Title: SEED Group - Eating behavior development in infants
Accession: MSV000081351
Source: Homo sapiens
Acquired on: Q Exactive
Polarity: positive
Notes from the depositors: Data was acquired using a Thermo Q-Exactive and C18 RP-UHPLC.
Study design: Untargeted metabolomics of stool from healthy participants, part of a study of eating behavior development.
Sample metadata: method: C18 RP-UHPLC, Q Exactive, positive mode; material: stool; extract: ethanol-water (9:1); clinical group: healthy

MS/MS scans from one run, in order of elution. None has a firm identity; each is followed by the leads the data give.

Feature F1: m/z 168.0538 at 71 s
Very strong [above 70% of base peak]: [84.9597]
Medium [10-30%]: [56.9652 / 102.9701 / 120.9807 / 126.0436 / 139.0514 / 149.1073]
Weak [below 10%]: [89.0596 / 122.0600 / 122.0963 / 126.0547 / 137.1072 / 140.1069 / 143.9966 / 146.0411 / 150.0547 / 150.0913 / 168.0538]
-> Reads as metal adduct ion. (p = 0.57)

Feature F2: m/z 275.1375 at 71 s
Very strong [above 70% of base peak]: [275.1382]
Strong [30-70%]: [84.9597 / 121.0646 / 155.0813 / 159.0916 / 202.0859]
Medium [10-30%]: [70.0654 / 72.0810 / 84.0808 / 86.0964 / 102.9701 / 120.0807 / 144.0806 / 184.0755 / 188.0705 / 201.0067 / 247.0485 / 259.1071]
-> Ion C15H19N2O3+, likely [M+H]+ of C15H18N2O3; structure open. A better scan would help confirm this. (p = 0.71).
Annotated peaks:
- 275.1382 C15H19N2O3+ precursor
- 259.1071 C14H15N2O3+ (loss of CH4)
- 202.0859 C12H12NO2+ (loss of C3H7NO)
- 188.0705 C11H10NO2+ (loss of C4H9NO)
- 184.0755 C12H10NO+ (loss of C3H9NO2)
- 159.0916 C10H11N2+
- 155.0813 C7H11N2O2+
- 144.0806 C10H10N+
- 121.0646 C8H9O+
- 120.0807 C8H10N+
- 86.0964 C5H12N+
- 84.0808 C5H10N+
- 72.0810 C4H10N+
- 70.0654 C4H8N+

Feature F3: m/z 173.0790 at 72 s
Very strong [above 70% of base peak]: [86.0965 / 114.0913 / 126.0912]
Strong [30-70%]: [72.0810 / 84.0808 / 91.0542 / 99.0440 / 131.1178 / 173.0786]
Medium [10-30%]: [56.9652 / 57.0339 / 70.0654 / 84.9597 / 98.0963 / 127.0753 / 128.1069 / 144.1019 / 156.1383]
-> Low-mass fragments fit 127.0753 C7H11O2+, 99.0440 C5H7O2+, 70.0654 C4H8N+.

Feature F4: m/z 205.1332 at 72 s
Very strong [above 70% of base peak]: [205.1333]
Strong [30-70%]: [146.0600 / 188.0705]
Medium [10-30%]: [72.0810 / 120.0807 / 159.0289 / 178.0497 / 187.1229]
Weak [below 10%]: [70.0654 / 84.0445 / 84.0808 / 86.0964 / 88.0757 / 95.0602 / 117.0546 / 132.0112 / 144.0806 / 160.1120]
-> Ion formula C12H17N2O+; adduct and structure open. (p = 0.97).
Annotated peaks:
- 205.1333 C12H17N2O+ precursor
- 187.1229 C12H15N2+ (loss of H2O)
- 160.1120 C11H14N+ (loss of CH3NO)
- 146.0600 C9H8NO+ (loss of C3H9N)
- 144.0806 C10H10N+ (loss of C2H7NO)
- 120.0807 C8H10N+ (loss of C4H7NO)
- 95.0602 C5H7N2+
- 88.0757 C4H10NO+
- 86.0964 C5H12N+
- 84.0808 C5H10N+
- 84.0445 C4H6NO+
- 72.0810 C4H10N+
- 70.0654 C4H8N+

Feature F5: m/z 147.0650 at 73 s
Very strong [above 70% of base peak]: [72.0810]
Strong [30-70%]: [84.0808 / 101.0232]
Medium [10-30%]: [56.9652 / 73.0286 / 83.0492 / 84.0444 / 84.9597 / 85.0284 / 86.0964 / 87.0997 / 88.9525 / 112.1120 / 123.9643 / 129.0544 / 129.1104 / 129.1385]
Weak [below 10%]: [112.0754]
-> Losses from the precursor: H2O to 129.0544, C2H6O to 101.0232, CH2O2 + H2O to 83.0492. Low-mass fragments fit 129.0544 C6H9O3+, 112.0754 C6H10NO+, 101.0232 C4H5O3+, 85.0284 C4H5O2+, 84.0808 C5H10N+, 84.0444 C4H6NO+, 83.0492 C5H7O+, 73.0286 C3H5O2+.

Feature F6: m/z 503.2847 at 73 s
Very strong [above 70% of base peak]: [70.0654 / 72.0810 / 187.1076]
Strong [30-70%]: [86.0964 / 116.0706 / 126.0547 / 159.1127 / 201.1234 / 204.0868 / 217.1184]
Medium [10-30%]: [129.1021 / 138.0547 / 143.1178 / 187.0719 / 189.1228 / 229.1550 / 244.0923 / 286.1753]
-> Low-mass fragments fit 159.1127 C7H15N2O2+, 143.1178 C7H15N2O+, 138.0547 C7H8NO2+, 129.1021 C6H13N2O+, 126.0547 C6H8NO2+, 116.0706 C5H10NO2+, 86.0964 C5H12N+, 72.0810 C4H10N+, 70.0654 C4H8N+.

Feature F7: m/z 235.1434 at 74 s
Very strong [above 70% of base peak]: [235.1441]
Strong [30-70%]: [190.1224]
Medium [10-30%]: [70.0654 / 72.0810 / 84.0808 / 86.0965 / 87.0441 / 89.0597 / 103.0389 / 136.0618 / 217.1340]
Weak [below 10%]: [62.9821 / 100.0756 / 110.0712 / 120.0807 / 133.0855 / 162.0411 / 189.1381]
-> Tentative composition C13H19N2O2+. (p = 0.79).
Annotated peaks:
- 235.1441 C13H19N2O2+ precursor
- 217.1340 C13H17N2O+ (loss of H2O)
- 190.1224 C12H16NO+ (loss of CH3NO)
- 189.1381 C12H17N2+ (loss of CH2O2)
- 120.0807 C8H10N+
- 100.0756 C5H10NO+
- 87.0441 C4H7O2+
- 86.0965 C5H12N+
- 84.0808 C5H10N+
- 72.0810 C4H10N+
- 70.0654 C4H8N+

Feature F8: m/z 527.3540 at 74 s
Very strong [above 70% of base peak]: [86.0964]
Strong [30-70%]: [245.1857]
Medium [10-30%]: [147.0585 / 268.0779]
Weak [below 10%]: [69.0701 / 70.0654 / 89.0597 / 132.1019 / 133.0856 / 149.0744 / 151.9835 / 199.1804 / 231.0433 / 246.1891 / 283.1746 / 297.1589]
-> Low-mass fragments fit 89.0597 C4H9O2+, 86.0964 C5H12N+, 70.0654 C4H8N+.

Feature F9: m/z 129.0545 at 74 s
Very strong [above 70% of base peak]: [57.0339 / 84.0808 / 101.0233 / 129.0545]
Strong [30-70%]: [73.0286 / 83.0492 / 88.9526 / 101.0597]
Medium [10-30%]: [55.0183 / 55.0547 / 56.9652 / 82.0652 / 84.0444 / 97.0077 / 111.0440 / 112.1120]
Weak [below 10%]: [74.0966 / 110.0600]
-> Losses from the precursor: CO to 101.0597, C2H4 to 101.0233, CH2O2 to 83.0492, C2H2O3 to 55.0547. Low-mass fragments fit 111.0440 C6H7O2+, 101.0597 C5H9O2+, 101.0233 C4H5O3+, 84.0444 C4H6NO+, 83.0492 C5H7O+, 73.0286 C3H5O2+, 57.0339 C3H5O+, 55.0547 C4H7+, 55.0183 C3H3O+.

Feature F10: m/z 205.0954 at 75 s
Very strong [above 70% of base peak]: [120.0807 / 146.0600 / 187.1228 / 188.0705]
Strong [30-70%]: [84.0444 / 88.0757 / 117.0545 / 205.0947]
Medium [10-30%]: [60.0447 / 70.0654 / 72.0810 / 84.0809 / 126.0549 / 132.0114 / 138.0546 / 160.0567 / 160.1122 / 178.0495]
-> Low-mass fragments fit 126.0549 C6H8NO2+, 120.0807 C8H10N+, 88.0757 C4H10NO+, 84.0809 C5H10N+, 84.0444 C4H6NO+, 72.0810 C4H10N+, 70.0654 C4H8N+, 60.0447 C2H6NO+.

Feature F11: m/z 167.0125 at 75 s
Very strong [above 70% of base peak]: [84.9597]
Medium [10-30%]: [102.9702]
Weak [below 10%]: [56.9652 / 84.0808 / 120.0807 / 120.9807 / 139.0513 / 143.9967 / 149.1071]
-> Likely calcium adduct ion: CaC5H7N2O2+. (p = 0.86)

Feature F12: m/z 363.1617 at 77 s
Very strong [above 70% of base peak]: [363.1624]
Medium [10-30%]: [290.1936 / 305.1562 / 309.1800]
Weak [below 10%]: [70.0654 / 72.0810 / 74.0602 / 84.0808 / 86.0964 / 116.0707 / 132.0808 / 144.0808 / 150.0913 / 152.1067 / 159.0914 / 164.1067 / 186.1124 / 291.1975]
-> Low-mass fragments fit 164.1067 C10H14NO+, 159.0914 C10H11N2+, 152.1067 C9H14NO+, 150.0913 C9H12NO+, 144.0808 C10H10N+, 132.0808 C9H10N+, 116.0707 C5H10NO2+, 86.0964 C5H12N+, 84.0808 C5H10N+, 74.0602 C3H8NO+, 72.0810 C4H10N+, 70.0654 C4H8N+.

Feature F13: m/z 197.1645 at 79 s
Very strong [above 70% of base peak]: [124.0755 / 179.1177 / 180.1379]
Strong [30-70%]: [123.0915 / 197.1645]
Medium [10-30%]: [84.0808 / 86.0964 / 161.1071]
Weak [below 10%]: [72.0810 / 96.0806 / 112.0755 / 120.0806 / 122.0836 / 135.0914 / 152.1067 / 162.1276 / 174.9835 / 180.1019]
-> Ion formula C11H21N2O+; adduct and structure open. (p = 0.95).
Annotated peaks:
- 197.1645 C11H21N2O+ precursor
- 180.1379 C11H18NO+ (loss of NH3)
- 162.1276 C11H16N+ (loss of H2O + NH3)
- 152.1067 C9H14NO+ (loss of C2H7N)
- 135.0914 C8H11N2+ (loss of C3H10O)
- 124.0755 C7H10NO+ (loss of C4H11N)
- 123.0915 C7H11N2+ (loss of C4H10O)
- 120.0806 C8H10N+ (loss of C3H11NO)
- 112.0755 C6H10NO+ (loss of C5H11N)
- 96.0806 C6H10N+
- 86.0964 C5H12N+
- 84.0808 C5H10N+
- 72.0810 C4H10N+

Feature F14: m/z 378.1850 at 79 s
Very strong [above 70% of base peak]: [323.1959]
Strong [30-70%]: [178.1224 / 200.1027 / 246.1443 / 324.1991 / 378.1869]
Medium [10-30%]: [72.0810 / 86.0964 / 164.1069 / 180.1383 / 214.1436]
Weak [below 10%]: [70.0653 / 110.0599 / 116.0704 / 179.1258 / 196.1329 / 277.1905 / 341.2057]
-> Losses from the precursor: C5H8O4 to 246.1443. Low-mass fragments fit 164.1069 C10H14NO+, 116.0704 C5H10NO2+, 110.0599 C6H8NO+, 86.0964 C5H12N+, 72.0810 C4H10N+, 70.0653 C4H8N+.

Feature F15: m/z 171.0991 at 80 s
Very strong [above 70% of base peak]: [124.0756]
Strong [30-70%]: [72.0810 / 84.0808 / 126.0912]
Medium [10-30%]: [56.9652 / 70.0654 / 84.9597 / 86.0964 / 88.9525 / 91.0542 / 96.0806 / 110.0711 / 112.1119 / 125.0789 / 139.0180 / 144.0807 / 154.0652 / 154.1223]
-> Low-mass fragments fit 126.0912 C7H12NO+, 124.0756 C7H10NO+, 110.0711 C5H8N3+, 96.0806 C6H10N+.

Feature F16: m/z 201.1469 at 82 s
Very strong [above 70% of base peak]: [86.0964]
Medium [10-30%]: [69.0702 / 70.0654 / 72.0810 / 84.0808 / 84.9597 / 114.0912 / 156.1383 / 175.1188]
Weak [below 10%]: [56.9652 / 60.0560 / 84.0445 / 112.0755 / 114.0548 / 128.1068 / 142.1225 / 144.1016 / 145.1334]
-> Low-mass fragments fit 156.1383 C9H18NO+, 145.1334 C7H17N2O+, 144.1016 C7H14NO2+, 142.1225 C8H16NO+, 128.1068 C7H14NO+, 69.0702 C5H9+.

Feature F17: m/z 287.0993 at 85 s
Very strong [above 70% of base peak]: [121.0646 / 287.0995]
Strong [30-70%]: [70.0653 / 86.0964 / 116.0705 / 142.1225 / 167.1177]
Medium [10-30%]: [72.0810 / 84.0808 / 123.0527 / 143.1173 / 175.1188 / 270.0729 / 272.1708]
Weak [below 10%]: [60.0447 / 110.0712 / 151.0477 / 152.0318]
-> [M+Na]+ of C13H16N2O4; a weak lead is Phenylacetylglutamine, NC(=O)CCC(NC(=O)Cc1ccccc1)C(=O)O or something close to it. A better scan would help confirm this. (p = 0.60).
Annotated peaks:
- 287.0995 C13H16N2NaO4+ precursor
- 270.0729 C13H13NNaO4+ (loss of NH3)
- 167.1177 C9H15N2O+
- 152.0318 C5H7NNaO3+
- 151.0477 C5H8N2NaO2+
- 123.0527 C4H8N2NaO+
- 121.0646 C8H9O+
- 116.0705 C5H10NO2+
- 86.0964 C5H12N+
- 84.0808 C5H10N+
- 72.0810 C4H10N+
- 70.0653 C4H8N+
- 60.0447 C2H6NO+
Ranked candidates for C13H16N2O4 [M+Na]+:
- 0.19 Phenylacetylglutamine, NC(=O)CCC(NC(=O)Cc1ccccc1)C(=O)O
- 0.81 something else

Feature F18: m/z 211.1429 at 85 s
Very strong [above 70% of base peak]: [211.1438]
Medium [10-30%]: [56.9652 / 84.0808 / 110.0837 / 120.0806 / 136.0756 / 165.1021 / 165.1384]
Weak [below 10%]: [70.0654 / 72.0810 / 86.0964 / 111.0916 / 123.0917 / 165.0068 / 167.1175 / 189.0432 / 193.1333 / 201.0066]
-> Tentative composition C11H19N2O2+. A better scan would help confirm this. (p = 0.61).
Annotated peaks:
- 211.1438 C11H19N2O2+ precursor
- 193.1333 C11H17N2O+ (loss of H2O)
- 167.1175 C9H15N2O+ (loss of C2H4O)
- 165.1384 C10H17N2+ (loss of CH2O2)
- 165.1021 C9H13N2O+ (loss of C2H6O)
- 136.0756 C8H10NO+ (loss of C3H9NO)
- 123.0917 C7H11N2+ (loss of C4H8O2)
- 120.0806 C8H10N+ (loss of C3H9NO2)
- 111.0916 C6H11N2+
- 86.0964 C5H12N+
- 84.0808 C5H10N+
- 72.0810 C4H10N+
- 70.0654 C4H8N+

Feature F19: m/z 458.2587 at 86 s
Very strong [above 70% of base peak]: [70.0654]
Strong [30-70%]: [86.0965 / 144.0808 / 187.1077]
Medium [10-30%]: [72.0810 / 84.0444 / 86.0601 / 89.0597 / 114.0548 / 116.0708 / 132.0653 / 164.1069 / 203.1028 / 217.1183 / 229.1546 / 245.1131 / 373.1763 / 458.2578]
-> Ion C19H40NO11+, likely [M+H]+ of C19H39NO11; structure open. A better scan would help confirm this. (p = 0.72).
Annotated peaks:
- 458.2578 C19H40NO11+ precursor
- 164.1069 C10H14NO+
- 144.0808 C10H10N+
- 132.0653 C5H10NO3+
- 116.0708 C5H10NO2+
- 114.0548 C5H8NO2+
- 89.0597 C4H9O2+
- 86.0965 C5H12N+
- 86.0601 C4H8NO+
- 84.0444 C4H6NO+
- 72.0810 C4H10N+
- 70.0654 C4H8N+

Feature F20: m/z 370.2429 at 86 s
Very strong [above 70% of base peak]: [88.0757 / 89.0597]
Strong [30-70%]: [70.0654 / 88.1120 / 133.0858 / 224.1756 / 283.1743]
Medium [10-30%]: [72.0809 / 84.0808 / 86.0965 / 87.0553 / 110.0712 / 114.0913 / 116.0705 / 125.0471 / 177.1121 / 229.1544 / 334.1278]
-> Tentative composition C16H36NO8+. (p = 0.54).
Annotated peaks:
- 283.1743 C12H27O7+ (loss of C4H9NO)
- 177.1121 C8H17O4+
- 133.0858 C6H13O3+
- 125.0471 C6H7NO2+•
- 116.0705 C5H10NO2+
- 114.0913 C6H12NO+
- 89.0597 C4H9O2+
- 88.1120 C5H14N+
- 88.0757 C4H10NO+
- 86.0965 C5H12N+
- 84.0808 C5H10N+
- 72.0809 C4H10N+
- 70.0654 C4H8N+
Ranked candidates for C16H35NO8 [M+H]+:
- 0.20 OCCNCCOCCOCCOCCOCCOCCOCCO
- 0.18 NCCOCCOCCOCCOCCOCCOCCOCCO
- 0.62 something else

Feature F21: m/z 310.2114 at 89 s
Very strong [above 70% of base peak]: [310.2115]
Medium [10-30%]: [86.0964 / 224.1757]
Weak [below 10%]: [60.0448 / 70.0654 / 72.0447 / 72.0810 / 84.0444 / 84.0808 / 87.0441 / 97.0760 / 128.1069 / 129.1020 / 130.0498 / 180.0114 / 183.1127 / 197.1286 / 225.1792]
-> Candidate ion formulas, none certain: C16H28N3O3+ (91% of fragment height). If right, neutral C16H27N3O3, [M+H]+. If C16H28N3O3+: fragments: 224.1757 C12H22N3O+, 197.1286 C10H17N2O2+, 183.1127 C9H15N2O2+, 130.0498 C5H8NO3+, 129.1020 C6H13N2O+, 128.1069 C7H14NO+, 97.0760 C5H9N2+, 87.0441 C4H7O2+, 86.0964 C5H12N+, 84.0808 C5H10N+, 84.0444 C4H6NO+, 72.0810 C4H10N+, 72.0447 C3H6NO+, 70.0654 C4H8N+, 60.0448 C2H6NO+.

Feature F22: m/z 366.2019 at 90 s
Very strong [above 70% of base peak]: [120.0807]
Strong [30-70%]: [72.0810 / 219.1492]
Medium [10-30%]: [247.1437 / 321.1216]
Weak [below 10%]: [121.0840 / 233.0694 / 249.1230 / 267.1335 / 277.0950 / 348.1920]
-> Ion C18H28N3O5+, likely [M+H]+ of C18H27N3O5; structure open. (p = 0.98).
Annotated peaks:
- 267.1335 C13H19N2O4+ (loss of C5H9NO)
- 249.1230 C13H17N2O3+
- 247.1437 C14H19N2O2+
- 219.1492 C13H19N2O+
- 120.0807 C8H10N+
- 72.0810 C4H10N+
Ranked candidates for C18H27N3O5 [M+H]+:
- 0.30 Val-Phe-Thr, CC(C)C(N)C(=O)NC(Cc1ccccc1)C(=O)NC(C(=O)O)C(C)O
- 0.03 Phe-Val-Thr, CC(C)C(NC(=O)C(N)Cc1ccccc1)C(=O)NC(C(=O)O)C(C)O
- 0.67 something else

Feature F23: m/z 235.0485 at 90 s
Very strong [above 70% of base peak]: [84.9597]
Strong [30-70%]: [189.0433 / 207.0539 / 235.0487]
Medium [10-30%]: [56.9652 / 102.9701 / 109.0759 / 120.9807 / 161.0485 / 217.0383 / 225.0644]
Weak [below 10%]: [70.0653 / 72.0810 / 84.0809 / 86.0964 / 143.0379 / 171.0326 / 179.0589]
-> Likely calcium adduct ion: CaC7H15O6+. (p = 0.77)

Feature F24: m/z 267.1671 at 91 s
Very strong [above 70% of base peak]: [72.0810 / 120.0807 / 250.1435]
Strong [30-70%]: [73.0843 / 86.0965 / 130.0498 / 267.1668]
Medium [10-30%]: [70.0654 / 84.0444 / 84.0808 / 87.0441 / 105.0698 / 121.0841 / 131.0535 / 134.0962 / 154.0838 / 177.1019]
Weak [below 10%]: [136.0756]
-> [M+Na]+ of C12H24N2O3; a weak lead is Leucylleucine, CC(C)CC(N)C(=O)NC(CC(C)C)C(=O)O or something close to it. A better scan would help confirm this. (p = 0.53).
Annotated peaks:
- 267.1668 C12H24N2NaO3+ precursor
- 154.0838 C6H13NNaO2+
- 136.0756 C8H10NO+
- 134.0962 C9H12N+
- 130.0498 C5H8NO3+
- 120.0807 C8H10N+
- 105.0698 C8H9+
- 87.0441 C4H7O2+
- 86.0965 C5H12N+
- 84.0808 C5H10N+
- 84.0444 C4H6NO+
- 72.0810 C4H10N+
- 70.0654 C4H8N+
Ranked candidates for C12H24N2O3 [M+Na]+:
- 0.05 Isoleucylisoleucine, CCC(C)C(N)C(=O)NC(C(=O)O)C(C)CC
- 0.03 H-Ile-Leu-OH, CCC(C)C(N)C(=O)NC(CC(C)C)C(=O)O
- 0.03 Leucylleucine, CC(C)CC(N)C(=O)NC(CC(C)C)C(=O)O
- 0.89 something else

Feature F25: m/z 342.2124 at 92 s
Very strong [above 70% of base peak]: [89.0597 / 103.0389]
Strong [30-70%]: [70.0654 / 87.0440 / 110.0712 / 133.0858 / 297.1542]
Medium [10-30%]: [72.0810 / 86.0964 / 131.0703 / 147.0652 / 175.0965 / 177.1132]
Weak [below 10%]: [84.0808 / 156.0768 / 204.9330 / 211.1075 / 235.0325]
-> Tentative composition C14H32NO8+. (p = 0.81).
Annotated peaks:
- 297.1542 C12H25O8+ (loss of C2H7N)
- 175.0965 C8H15O4+
- 147.0652 C6H11O4+
- 133.0858 C6H13O3+
- 131.0703 C6H11O3+
- 103.0389 C4H7O3+
- 89.0597 C4H9O2+
- 87.0440 C4H7O2+
